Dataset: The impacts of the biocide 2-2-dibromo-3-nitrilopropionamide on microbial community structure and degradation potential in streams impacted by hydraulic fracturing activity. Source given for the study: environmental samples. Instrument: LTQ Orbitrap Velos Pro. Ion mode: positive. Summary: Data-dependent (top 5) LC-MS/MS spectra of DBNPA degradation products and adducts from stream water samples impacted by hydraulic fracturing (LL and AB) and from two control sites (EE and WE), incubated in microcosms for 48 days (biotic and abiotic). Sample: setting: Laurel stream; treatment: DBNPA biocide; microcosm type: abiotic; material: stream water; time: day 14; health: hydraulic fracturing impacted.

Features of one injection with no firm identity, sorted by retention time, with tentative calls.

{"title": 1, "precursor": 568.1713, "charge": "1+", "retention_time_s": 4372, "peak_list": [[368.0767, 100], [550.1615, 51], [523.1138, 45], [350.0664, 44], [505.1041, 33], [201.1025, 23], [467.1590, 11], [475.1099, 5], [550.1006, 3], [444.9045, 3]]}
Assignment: Losses from the precursor: H2O to 550.1615, C2H7N to 523.1138. Formula candidates: C31H26N3O8+ (74% of fragment height).

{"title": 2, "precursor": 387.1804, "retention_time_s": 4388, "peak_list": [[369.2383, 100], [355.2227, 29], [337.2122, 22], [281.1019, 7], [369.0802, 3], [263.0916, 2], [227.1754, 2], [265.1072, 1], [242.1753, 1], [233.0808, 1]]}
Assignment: Tentative composition C22H27O6+. The call may need more than this one scan. Much of the strong signal is not assigned to this ion.

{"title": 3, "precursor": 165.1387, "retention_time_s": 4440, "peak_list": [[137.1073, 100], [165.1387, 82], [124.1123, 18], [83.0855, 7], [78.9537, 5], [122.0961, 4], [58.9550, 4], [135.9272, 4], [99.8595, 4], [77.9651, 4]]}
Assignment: Tentative composition C10H17N2+. Confidence 0.54.
Fragment ions: 83.0855: C6H11+ (C4H6N2 lost); 122.0961: C8H12N+ (C2H5N lost); 124.1123: C8H14N+ (C2H3N lost); 137.1073: C8H13N2+ (C2H4 lost); 165.1387: C10H17N2+ (precursor)
Chance of each structure for C10H16N2 [M+H]+: decanedinitrile, N#CCCCCCCCCC#N 9%; C1=C(C2=NCCCC2)CCCN1 8%; other 83%

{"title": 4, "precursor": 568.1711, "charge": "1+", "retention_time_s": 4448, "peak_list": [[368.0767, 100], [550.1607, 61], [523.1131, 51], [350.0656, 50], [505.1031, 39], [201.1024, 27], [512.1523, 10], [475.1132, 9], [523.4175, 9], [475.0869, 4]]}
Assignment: Losses from the precursor: H2O to 550.1607, C2H7N to 523.1131. Formula candidates: C31H26N3O8+ (82% of fragment height).

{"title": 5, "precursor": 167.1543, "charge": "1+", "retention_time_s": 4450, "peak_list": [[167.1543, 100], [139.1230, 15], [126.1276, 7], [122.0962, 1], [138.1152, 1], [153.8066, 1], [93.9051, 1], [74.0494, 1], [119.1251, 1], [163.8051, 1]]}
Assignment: Ion formula C10H19N2+; adduct and structure open. This scan alone may not settle the call. Confidence 0.93.
Fragment ions: 122.0962: C8H12N+ (C2H7N lost); 126.1276: C8H16N+ (C2H3N lost); 139.1230: C8H15N2+ (C2H4 lost); 167.1543: C10H19N2+ (precursor)

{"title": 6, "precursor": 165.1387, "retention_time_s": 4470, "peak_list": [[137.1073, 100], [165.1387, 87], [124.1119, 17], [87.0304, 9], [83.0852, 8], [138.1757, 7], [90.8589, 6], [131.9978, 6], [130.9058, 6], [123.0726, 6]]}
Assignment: Tentative composition C10H17N2+. The call may need more than this one scan. Confidence 0.62.
Fragment ions: 83.0852: C6H11+ (C4H6N2 lost); 124.1119: C8H14N+ (C2H3N lost); 137.1073: C8H13N2+ (C2H4 lost); 165.1387: C10H17N2+ (precursor)

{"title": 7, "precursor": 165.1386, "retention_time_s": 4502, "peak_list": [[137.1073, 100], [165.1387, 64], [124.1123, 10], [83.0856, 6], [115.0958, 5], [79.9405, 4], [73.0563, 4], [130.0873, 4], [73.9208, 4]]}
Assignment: Ion C10H17N2+, likely [M+H]+ of C10H16N2; structure open. Confidence 0.88.
Fragment ions: 83.0856: C6H11+ (C4H6N2 lost); 124.1123: C8H14N+ (C2H3N lost); 137.1073: C8H13N2+ (C2H4 lost); 165.1387: C10H17N2+ (precursor)

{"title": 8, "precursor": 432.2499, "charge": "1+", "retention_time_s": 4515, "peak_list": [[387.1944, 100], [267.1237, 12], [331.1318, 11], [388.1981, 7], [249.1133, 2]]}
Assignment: Losses from the precursor: C2H7N to 387.1944.

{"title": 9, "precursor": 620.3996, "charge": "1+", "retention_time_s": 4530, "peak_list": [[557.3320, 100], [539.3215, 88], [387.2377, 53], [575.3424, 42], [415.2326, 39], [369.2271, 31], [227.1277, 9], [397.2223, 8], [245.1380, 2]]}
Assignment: Losses from the precursor: C2H7N to 575.3424. Formula candidates: C31H58NO11+ (95% of fragment height).

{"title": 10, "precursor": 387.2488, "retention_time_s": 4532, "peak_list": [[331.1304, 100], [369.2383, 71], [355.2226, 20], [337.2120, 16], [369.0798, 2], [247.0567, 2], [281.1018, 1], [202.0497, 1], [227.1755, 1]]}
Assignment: Ion C19H35N2O6+, likely [M+H]+ of C19H34N2O6; structure open. Confidence 0.99.
Fragment ions: 337.2120: C18H29N2O4+ (CH6O2 lost); 355.2226: C18H31N2O5+ (CH4O lost); 369.2383: C19H33N2O5+ (H2O lost)
Chance of each structure for C19H34N2O6 [M+H]+: COC(=O)CCCCC(=O)NCCCCCCNC(=O)CCCCC(=O)O (in silico) 12%; other 88%

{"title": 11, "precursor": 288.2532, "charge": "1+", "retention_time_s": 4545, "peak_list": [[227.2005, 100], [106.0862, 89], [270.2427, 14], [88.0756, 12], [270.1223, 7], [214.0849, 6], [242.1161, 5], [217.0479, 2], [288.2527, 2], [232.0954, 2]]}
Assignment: [M+H]+ of C16H33NO3; probably Lauryl diethanolamide, CCCCCCCCCCCC(=O)N(CCO)CCO or a near isomer. Likely class: Fatty Acyls. Confidence 0.82.
Fragment ions: 88.0756: C4H10NO+; 106.0862: C4H12NO2+ (C12H22O lost); 227.2005: C14H27O2+ (C2H7NO lost); 270.2427: C16H32NO2+ (H2O lost); 288.2527: C16H34NO3+ (precursor)
Chance of each structure for C16H33NO3 [M+H]+: Lauryl diethanolamide, CCCCCCCCCCCC(=O)N(CCO)CCO 43%; other 57%

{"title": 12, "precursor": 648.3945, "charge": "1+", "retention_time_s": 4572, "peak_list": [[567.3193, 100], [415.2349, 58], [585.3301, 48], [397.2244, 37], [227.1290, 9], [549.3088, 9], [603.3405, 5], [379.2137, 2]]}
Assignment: Formula candidates: C32H58NO12+ (97% of fragment height).

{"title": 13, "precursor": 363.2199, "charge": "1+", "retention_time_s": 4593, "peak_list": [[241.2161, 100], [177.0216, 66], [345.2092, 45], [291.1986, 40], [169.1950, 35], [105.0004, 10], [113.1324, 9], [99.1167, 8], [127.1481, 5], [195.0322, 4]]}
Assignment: Ion C18H35O5S+, likely [M+H]+ of C18H34O5S; structure open. Likely class: Carboxylic acids and derivatives. Confidence 0.86.
Fragment ions: 99.1167: C7H15+; 105.0004: C3H5O2S+; 113.1324: C8H17+; 127.1481: C9H19+; 169.1950: C12H25+ (C6H10O5S lost); 177.0216: C6H9O4S+ (C12H26O lost); 195.0322: C6H11O5S+ (C12H24 lost); 241.2161: C15H29O2+ (C3H6O3S lost); 291.1986: C15H31O3S+ (C3H4O2 lost); 345.2092: C18H33O4S+ (H2O lost)

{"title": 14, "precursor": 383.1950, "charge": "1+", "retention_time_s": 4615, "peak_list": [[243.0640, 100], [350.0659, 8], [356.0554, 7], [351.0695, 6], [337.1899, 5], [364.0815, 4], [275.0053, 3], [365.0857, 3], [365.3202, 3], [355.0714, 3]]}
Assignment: Formula candidates: C22H27N2O4+ (47% of fragment height). If right, neutral C22H26N2O4, [M+H]+. If C22H27N2O4+: assigned ions: 337.1899 C21H25N2O2+, 243.0640 C14H11O4+.

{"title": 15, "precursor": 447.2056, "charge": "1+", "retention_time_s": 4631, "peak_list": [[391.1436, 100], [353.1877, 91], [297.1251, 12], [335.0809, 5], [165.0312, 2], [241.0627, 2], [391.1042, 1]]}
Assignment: Losses from the precursor: C4H8 to 391.1436. Formula candidates: C22H31N4O4S+ (96% of fragment height).

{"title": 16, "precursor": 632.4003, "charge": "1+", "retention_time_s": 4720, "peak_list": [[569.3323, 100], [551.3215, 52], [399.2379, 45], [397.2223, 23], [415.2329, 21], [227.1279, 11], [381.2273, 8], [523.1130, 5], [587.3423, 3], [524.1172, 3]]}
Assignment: Formula candidates: C32H58NO11+ (80% of fragment height).

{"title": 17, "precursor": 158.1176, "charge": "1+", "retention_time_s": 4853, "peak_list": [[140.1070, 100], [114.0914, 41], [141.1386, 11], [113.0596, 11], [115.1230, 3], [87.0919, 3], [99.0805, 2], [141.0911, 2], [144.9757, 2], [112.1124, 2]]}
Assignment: Ion C8H16NO2+, likely [M+H]+ of C8H15NO2; structure open. Confidence 0.88.
Fragment ions: 113.0596: C6H9O2+ (C2H7N lost); 114.0914: C6H12NO+ (C2H4O lost); 140.1070: C8H14NO+ (H2O lost)

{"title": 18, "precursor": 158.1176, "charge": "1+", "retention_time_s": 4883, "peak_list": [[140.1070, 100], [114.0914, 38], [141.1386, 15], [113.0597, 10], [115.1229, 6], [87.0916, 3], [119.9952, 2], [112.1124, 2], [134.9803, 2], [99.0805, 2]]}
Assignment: Ion C8H16NO2+, likely [M+H]+ of C8H15NO2; structure open. Confidence 0.88.
Fragment ions: 113.0597: C6H9O2+ (C2H7N lost); 114.0914: C6H12NO+ (C2H4O lost); 140.1070: C8H14NO+ (H2O lost)

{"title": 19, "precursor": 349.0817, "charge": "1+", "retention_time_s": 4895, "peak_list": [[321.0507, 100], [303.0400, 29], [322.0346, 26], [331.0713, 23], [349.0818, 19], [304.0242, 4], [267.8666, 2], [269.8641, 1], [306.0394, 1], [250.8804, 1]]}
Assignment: Losses from the precursor: H2O to 331.0713, C2H4 to 321.0507, C2H6O to 303.0400. Formula candidates: C19H13N2O5+ (73% of fragment height). If right, neutral C19H12N2O5, [M+H]+. If C19H13N2O5+: fragments: 331.0713 C19H11N2O4+, 321.0507 C17H9N2O5+.

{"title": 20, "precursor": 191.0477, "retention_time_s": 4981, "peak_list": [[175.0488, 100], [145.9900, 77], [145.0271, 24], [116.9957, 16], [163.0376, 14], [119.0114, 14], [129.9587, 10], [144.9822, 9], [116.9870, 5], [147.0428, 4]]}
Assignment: Reads as metal adduct ion. Confidence 0.59.

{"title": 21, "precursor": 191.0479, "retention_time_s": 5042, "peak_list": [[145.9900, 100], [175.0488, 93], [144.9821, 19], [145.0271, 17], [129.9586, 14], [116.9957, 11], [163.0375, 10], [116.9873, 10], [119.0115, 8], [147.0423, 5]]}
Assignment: Reads as metal adduct ion. Confidence 0.59.

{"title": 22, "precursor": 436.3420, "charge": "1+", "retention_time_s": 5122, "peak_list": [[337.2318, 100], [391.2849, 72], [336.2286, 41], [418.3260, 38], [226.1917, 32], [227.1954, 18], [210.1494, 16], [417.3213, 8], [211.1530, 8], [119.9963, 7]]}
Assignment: Tentative composition C26H46NO4+. This scan alone may not settle the call. Confidence 0.67.
Fragment ions: 210.1494: C12H20NO2+; 336.2286: C20H32O4+•; 391.2849: C24H39O4+ (C2H7N lost)
Chance of each structure for C26H42O4 [M+NH4]+: Maxacalcitol, C=C1C(=CC=C2CCCC3(C)C2CCC3C(C)OCCC(C)(C)O)CC(O)CC1O 24%; other 76%

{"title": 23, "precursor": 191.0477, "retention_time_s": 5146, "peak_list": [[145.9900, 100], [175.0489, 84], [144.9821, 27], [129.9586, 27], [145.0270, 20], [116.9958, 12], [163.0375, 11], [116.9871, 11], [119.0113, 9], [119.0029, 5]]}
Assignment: Reads as metal adduct ion. Confidence 0.59.

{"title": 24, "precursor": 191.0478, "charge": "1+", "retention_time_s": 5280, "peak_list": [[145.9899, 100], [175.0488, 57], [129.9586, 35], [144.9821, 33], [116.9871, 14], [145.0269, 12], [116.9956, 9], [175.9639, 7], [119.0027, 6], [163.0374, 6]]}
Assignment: Reads as metal adduct ion. Confidence 0.59.

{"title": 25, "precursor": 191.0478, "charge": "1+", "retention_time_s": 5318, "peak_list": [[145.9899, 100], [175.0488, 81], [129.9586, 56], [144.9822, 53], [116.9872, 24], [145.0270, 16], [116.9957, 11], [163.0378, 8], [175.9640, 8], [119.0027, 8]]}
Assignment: Reads as metal adduct ion. Confidence 0.59.

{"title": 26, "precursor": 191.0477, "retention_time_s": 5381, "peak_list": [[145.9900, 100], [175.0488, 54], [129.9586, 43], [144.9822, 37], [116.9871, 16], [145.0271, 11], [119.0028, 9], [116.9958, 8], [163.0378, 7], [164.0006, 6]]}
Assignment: Reads as metal adduct ion. Confidence 0.59.

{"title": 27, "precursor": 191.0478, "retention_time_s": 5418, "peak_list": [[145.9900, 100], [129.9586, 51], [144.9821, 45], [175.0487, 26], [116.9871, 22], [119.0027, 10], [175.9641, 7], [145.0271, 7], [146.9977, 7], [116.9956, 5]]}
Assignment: Reads as metal adduct ion. Confidence 0.59.

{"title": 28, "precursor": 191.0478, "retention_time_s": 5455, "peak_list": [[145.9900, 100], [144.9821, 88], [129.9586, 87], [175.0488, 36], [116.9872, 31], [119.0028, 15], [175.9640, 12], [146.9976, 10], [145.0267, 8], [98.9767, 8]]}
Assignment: Reads as metal adduct ion. Confidence 0.59.

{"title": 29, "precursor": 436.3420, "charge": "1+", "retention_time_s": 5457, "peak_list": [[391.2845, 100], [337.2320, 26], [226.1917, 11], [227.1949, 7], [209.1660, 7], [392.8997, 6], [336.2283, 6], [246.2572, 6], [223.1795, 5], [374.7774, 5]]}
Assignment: Losses from the precursor: C2H7N to 391.2845. Formula candidates: C26H46NO4+ (42% of fragment height).
